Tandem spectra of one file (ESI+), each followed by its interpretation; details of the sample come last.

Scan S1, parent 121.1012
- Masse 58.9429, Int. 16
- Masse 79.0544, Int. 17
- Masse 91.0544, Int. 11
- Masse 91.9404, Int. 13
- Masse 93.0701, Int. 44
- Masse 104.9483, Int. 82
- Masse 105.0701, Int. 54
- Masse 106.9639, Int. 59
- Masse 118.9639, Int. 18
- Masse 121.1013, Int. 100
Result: The ion is C9H13+. Retention 1119 s.

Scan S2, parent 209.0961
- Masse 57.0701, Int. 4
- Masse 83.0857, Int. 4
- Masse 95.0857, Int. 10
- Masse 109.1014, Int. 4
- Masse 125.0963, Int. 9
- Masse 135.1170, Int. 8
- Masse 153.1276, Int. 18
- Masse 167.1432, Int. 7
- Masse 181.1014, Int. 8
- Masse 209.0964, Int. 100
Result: Tentative composition C15H13O+. Retention 1129 s.

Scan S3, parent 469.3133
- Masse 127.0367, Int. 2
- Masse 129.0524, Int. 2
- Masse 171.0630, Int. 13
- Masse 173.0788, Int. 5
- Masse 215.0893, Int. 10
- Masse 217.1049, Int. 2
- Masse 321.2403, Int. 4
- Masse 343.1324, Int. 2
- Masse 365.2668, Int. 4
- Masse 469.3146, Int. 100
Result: Likely formula C24H46O7 ([M+Na]+, ion C24H46NaO7+). Confidence 0.75. Retention 1141 s.
Fragment ions: 127.0367 C4H8NaO3+ | 129.0524 C4H10NaO3+ | 171.0630 C6H12NaO4+ | 173.0788 C6H14NaO4+ | 215.0893 C8H16NaO5+ | 217.1049 C8H18NaO5+ | 321.2403 C18H34NaO3+ (loss of C6H12O4) | 365.2668 C20H38NaO4+ (loss of C4H8O3) | 469.3146 C24H46NaO7+ (precursor)

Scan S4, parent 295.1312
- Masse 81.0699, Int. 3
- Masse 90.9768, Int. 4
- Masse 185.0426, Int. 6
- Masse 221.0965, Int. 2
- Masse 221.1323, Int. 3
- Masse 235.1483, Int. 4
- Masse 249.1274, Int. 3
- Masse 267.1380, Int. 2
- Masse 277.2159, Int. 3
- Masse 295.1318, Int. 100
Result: The ion is C17H20NaO3+. Another ion of the same compound would help confirm this. Retention 1142 s.

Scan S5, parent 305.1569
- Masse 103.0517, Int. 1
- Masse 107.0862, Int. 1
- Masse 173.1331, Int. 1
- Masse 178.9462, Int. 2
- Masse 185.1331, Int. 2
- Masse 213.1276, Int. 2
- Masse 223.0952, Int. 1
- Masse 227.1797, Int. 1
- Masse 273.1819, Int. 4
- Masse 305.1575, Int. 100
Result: By mass alone: 173.1331 C13H17+, 107.0862 C8H11+. Retention 1176 s.

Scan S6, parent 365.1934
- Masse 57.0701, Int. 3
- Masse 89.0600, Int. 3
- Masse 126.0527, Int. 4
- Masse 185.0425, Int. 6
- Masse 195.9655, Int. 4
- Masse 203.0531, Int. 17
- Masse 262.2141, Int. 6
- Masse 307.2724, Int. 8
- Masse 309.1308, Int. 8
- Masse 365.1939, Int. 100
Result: Tentative composition C18H30NaO6+. Retention 1216 s.

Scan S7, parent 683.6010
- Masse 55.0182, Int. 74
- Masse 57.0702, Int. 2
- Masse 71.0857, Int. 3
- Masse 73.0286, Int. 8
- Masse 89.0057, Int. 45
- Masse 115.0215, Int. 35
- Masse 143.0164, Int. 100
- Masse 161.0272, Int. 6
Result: Formula candidates: C42H83O4S+ (98% of fragment height). By mass alone: 73.0286 C3H5O2+, 55.0182 C3H3O+. Retention 1278 s.

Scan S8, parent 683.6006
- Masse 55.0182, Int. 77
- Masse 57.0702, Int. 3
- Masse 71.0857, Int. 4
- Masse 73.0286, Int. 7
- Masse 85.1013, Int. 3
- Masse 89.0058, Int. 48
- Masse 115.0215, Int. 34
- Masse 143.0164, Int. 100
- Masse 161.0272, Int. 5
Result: Formula candidates: C42H83O4S+ (100% of fragment height). By mass alone: 73.0286 C3H5O2+, 55.0182 C3H3O+. Retention 1311 s.

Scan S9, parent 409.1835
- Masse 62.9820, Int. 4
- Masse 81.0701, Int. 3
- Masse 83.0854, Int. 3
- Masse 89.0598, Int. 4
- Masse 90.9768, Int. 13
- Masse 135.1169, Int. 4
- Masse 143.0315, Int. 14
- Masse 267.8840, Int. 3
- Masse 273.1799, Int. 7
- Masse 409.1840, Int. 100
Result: Tentative composition C19H30NaO8+. Retention 1313 s.

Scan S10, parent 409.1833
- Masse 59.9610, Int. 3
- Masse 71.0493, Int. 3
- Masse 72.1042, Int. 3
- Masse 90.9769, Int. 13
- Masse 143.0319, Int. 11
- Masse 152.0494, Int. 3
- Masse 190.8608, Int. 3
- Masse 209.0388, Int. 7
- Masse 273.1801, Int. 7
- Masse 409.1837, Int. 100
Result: Tentative composition C19H30NaO8+. Retention 1351 s.

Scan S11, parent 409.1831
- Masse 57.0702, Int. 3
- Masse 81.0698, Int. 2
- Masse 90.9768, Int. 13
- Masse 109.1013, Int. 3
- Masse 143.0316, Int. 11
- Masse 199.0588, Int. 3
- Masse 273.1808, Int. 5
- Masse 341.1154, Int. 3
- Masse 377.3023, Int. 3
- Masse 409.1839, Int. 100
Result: By mass alone: 109.1013 C8H13+, 81.0698 C6H9+, 57.0702 C4H9+. Retention 1405 s.

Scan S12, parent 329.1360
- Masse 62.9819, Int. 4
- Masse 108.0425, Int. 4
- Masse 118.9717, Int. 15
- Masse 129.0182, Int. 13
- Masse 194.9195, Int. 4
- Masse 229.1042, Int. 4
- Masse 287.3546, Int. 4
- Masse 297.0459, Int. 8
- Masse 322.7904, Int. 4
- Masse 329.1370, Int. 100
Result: Tentative composition C17H22NaO5+. A better scan would help confirm this. Retention 1417 s.

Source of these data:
Acquired on: Q Exactive HF
Study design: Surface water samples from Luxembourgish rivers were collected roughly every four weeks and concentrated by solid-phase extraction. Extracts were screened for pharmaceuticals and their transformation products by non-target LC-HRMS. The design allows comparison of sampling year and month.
Sample metadata: setting: river, Luxembourg monitoring; material: river surface water; method: LC-HRMS Q Exactive HF, positive mode; extract: solid-phase extraction (HLB disk), acetonitrile/water 10:90
Study: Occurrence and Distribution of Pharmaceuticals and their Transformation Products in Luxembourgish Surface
